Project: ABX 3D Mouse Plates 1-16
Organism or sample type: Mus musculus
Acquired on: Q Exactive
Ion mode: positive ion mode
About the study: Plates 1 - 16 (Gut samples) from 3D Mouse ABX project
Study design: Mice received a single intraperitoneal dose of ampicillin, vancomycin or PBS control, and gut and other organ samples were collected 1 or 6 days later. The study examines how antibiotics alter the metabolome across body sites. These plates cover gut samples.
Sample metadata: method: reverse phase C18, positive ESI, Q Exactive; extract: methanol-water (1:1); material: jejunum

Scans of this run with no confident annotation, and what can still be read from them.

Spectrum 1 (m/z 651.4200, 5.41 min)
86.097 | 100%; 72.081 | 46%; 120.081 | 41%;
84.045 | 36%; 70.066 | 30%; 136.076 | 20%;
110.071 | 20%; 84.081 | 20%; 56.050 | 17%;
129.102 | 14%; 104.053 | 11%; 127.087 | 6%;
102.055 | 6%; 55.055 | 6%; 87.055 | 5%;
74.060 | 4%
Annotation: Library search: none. Formula: undetermined. Low-mass fragments fit 136.076 C8H10NO+, 127.087 C6H11N2O+, 120.081 C8H10N+, 110.071 C5H8N3+, 102.055 C4H8NO2+, 86.097 C5H12N+, 84.081 C5H10N+, 84.045 C4H6NO+, 72.081 C4H10N+, 70.066 C4H8N+, 56.050 C3H6N+, 55.055 C4H7+.

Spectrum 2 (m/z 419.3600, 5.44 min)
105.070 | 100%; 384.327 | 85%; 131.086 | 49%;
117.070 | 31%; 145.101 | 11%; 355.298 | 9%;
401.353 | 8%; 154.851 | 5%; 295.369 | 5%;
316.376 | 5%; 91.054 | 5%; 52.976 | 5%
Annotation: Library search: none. Formula: undetermined. Low-mass fragments fit 145.101 C11H13+, 131.086 C10H11+, 117.070 C9H9+, 105.070 C8H9+.

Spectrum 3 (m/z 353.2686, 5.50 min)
261.221 | 100% = C18H29O+; 81.070 | 81% = C6H9+; 95.086 | 60% = C7H11+;
109.101 | 54% = C8H13+; 67.055 | 44% = C5H7+; 93.070 | 38% = C7H9+;
121.102 | 33% = C9H13+; 123.117 | 33% = C9H15+; 353.270 | 32% = C21H37O4+ precursor;
107.086 | 28% = C8H11+; 135.117 | 27% = C10H15+; 149.133 | 26% = C11H17+;
243.212 | 25% = C18H27+; 145.101 | 25% = C11H13+; 173.133 | 25% = C13H17+;
79.055 | 21% = C6H7+; 119.086 | 20% = C9H11+; 159.118 | 19% = C12H15+;
131.085 | 11% = C10H11+; 163.148 | 10% = C12H19+; 147.117 | 10% = C11H15+;
133.101 | 10% = C10H13+; 161.132 | 9% = C12H17+; 83.086 | 8% = C6H11+;
117.070 | 8% = C9H9+; 187.149 | 7% = C14H19+; 241.111 | 7%;
69.070 | 7% = C5H9+; 335.260 | 6% = C21H35O3+; 105.070 | 6% = C8H9+;
198.931 | 5%; 262.226 | 5%; 91.055 | 5% = C7H7+;
327.380 | 5%; 207.829 | 5%; 137.132 | 5% = C10H17+
Annotation: A weak lead: MG 18:3, C21H36O4, [M+H]+.

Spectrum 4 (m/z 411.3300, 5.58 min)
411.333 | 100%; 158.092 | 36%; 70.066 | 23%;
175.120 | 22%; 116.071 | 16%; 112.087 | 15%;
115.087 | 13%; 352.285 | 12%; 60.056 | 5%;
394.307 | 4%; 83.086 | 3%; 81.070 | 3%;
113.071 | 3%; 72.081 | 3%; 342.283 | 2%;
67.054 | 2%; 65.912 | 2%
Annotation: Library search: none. Formula: undetermined. Low-mass fragments fit 158.092 C6H12N3O2+, 116.071 C5H10NO2+, 115.087 C5H11N2O+, 113.071 C5H9N2O+, 112.087 C5H10N3+, 83.086 C6H11+, 81.070 C6H9+, 72.081 C4H10N+, 70.066 C4H8N+, 67.054 C5H7+.

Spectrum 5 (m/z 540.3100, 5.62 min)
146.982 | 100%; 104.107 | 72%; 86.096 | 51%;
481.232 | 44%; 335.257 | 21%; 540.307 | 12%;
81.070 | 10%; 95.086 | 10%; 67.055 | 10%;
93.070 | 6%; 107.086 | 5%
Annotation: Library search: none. Formula: undetermined. Low-mass fragments fit 104.107 C5H14NO+, 95.086 C7H11+, 93.070 C7H9+, 86.096 C5H12N+, 81.070 C6H9+, 67.055 C5H7+.

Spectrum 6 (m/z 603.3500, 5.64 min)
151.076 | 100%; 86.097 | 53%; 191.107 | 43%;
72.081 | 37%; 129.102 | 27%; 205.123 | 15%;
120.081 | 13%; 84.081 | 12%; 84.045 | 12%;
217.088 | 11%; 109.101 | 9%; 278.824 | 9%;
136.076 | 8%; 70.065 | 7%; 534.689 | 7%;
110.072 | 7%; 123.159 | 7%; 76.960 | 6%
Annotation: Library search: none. Formula candidates: C30H47N6O7+ (81% of fragment height). Low-mass fragments fit 136.076 C8H10NO+, 129.102 C6H13N2O+, 120.081 C8H10N+, 109.101 C8H13+, 86.097 C5H12N+, 84.081 C5H10N+, 84.045 C4H6NO+, 72.081 C4H10N+, 70.065 C4H8N+.

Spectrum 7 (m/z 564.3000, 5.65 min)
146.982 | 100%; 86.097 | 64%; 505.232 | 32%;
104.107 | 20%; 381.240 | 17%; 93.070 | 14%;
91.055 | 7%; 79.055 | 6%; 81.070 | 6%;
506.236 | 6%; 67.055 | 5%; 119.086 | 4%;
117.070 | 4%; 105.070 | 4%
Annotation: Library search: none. Formula: undetermined. Low-mass fragments fit 104.107 C5H14NO+, 93.070 C7H9+, 91.055 C7H7+, 86.097 C5H12N+, 81.070 C6H9+, 79.055 C6H7+, 67.055 C5H7+.

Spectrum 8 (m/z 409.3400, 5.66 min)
84.081 | 100% = C5H10N+; 129.102 | 65% = C6H13N2O+; 130.086 | 43% = C6H12NO2+;
409.343 | 42% = C24H45N2O3+ precursor; 147.113 | 23% = C6H15N2O2+; 81.070 | 4% = C6H9+
Annotation: A weak lead: FA 18:2 amide of lysine, C24H44N2O3, [M+H]+.

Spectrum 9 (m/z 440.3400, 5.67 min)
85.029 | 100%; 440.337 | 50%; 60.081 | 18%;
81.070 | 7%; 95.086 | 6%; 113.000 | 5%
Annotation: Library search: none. Formula candidates: C24H47N3O2P+ (70% of fragment height). Low-mass fragments fit 95.086 C7H11+, 85.029 C4H5O2+, 81.070 C6H9+, 60.081 C3H10N+.

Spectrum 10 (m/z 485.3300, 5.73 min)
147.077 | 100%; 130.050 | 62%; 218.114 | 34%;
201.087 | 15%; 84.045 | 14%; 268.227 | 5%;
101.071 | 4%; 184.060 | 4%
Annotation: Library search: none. Formula: undetermined. Low-mass fragments fit 147.077 C5H11N2O3+, 130.050 C5H8NO3+, 84.045 C4H6NO+.

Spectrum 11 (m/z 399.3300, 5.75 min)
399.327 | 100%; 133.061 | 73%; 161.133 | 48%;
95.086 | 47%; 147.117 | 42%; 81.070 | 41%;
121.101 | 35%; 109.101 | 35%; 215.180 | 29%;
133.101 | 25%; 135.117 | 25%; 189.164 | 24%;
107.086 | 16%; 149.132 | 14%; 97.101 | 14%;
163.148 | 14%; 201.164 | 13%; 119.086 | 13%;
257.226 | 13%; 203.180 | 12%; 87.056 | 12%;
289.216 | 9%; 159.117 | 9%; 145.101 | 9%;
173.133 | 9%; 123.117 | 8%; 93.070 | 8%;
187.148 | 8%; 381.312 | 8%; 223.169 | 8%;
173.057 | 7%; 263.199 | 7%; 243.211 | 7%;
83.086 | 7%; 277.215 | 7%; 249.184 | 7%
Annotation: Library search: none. Formula: undetermined. Low-mass fragments fit 173.133 C13H17+, 163.148 C12H19+, 161.133 C12H17+, 159.117 C12H15+, 149.132 C11H17+, 147.117 C11H15+, 145.101 C11H13+, 135.117 C10H15+, 133.101 C10H13+, 123.117 C9H15+, 121.101 C9H13+, 119.086 C9H11+, 109.101 C8H13+, 107.086 C8H11+, 97.101 C7H13+, 95.086 C7H11+, 93.070 C7H9+, 87.056 C3H7N2O+, 83.086 C6H11+, 81.070 C6H9+.

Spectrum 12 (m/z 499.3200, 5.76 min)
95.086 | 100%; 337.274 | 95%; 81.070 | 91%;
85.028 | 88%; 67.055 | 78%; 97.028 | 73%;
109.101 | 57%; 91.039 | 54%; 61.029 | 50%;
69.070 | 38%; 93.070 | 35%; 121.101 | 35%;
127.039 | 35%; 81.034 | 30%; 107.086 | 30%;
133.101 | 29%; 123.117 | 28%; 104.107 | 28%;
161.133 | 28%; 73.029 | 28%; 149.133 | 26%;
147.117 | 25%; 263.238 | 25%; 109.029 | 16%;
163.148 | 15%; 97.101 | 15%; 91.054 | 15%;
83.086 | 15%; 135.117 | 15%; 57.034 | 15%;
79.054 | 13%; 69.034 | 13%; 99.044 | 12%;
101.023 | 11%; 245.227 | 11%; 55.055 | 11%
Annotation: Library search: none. Formula candidates: C26H47N2O5S+ (100% of fragment height). Under C26H47N2O5S+: fragment formulas: 337.274 C21H37O3+, 263.238 C18H31O+, 245.227 C18H29+, 163.148 C12H19+, 161.133 C12H17+, 149.133 C11H17+, 147.117 C11H15+, 135.117 C10H15+, 133.101 C10H13+, 127.039 C6H7O3+, 123.117 C9H15+, 121.101 C9H13+, 109.101 C8H13+, 109.029 C6H5O2+, 107.086 C8H11+, 104.107 C5H14NO+, 101.023 C4H5O3+, 99.044 C5H7O2+, 97.101 C7H13+, 97.028 C5H5O2+, 95.086 C7H11+, 93.070 C7H9+, 91.054 C7H7+, 91.039 C3H7O3+, 85.028 C4H5O2+, 83.086 C6H11+, 81.070 C6H9+, 81.034 C5H5O+, 79.054 C6H7+, 73.029 C3H5O2+, 69.070 C5H9+, 69.034 C4H5O+, 67.055 C5H7+, 61.029 C2H5O2+, 57.034 C3H5O+, 55.055 C4H7+.

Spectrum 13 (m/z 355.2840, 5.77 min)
81.070 | 100% = C6H9+; 95.086 | 94% = C7H11+; 109.101 | 66% = C8H13+;
245.226 | 63% = C18H29+; 263.237 | 55% = C18H31O+; 83.086 | 50% = C6H11+;
121.101 | 50% = C9H13+; 67.055 | 48% = C5H7+; 337.275 | 43% = C21H37O3+;
123.117 | 42% = C9H15+; 133.101 | 40% = C10H13+; 69.070 | 40% = C5H9+;
135.117 | 33% = C10H15+; 107.086 | 32% = C8H11+; 163.148 | 31% = C12H19+;
97.101 | 30% = C7H13+; 93.070 | 29% = C7H9+; 161.133 | 27% = C12H17+;
149.133 | 26% = C11H17+; 137.133 | 25% = C10H17+; 55.055 | 23% = C4H7+;
147.117 | 23% = C11H15+; 175.149 | 22% = C13H19+; 119.086 | 21% = C9H11+;
57.070 | 16% = C4H9+; 189.163 | 15% = C14H21+; 79.055 | 13% = C6H7+;
57.034 | 13% = C3H5O+; 71.086 | 12% = C5H11+; 111.117 | 12% = C8H15+;
151.148 | 12% = C11H19+; 97.065 | 12% = C6H9O+; 165.164 | 12% = C12H21+;
91.054 | 12% = C7H7+; 105.070 | 12% = C8H9+; 355.288 | 11% = C21H39O4+ precursor
Annotation: Ion C21H39O4+, likely [M+H]+ of C21H38O4; structure open.

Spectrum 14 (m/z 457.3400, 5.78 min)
84.081 | 100% = C5H10N+; 129.102 | 49% = C6H13N2O+; 130.086 | 36% = C6H12NO2+;
457.341 | 28% = C28H45N2O3+ precursor; 147.113 | 15% = C6H15N2O2+; 146.982 | 12%;
67.055 | 6% = C5H7+; 119.085 | 5% = C9H11+; 81.070 | 5% = C6H9+;
155.010 | 5%; 98.984 | 4%; 145.101 | 4% = C11H13+;
326.702 | 4%; 95.085 | 4% = C7H11+
Annotation: A weak lead: FA 22:6 amide of lysine, C28H44N2O3, [M+H]+.

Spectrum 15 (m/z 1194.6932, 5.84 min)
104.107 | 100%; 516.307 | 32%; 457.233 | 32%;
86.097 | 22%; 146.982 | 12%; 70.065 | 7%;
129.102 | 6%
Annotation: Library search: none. Formula: undetermined. Low-mass fragments fit 129.102 C6H13N2O+, 104.107 C5H14NO+, 86.097 C5H12N+, 70.065 C4H8N+.

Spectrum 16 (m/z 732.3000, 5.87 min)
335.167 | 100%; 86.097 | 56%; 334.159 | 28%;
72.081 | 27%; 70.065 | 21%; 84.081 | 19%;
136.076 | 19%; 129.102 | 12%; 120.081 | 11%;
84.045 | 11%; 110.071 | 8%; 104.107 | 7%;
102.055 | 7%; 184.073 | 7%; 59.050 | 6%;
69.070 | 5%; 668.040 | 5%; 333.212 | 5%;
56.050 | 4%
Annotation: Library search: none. Formula: undetermined. Low-mass fragments fit 136.076 C8H10NO+, 129.102 C6H13N2O+, 120.081 C8H10N+, 110.071 C5H8N3+, 104.107 C5H14NO+, 102.055 C4H8NO2+, 86.097 C5H12N+, 84.081 C5H10N+, 84.045 C4H6NO+, 72.081 C4H10N+, 70.065 C4H8N+, 69.070 C5H9+, 59.050 C3H7O+.
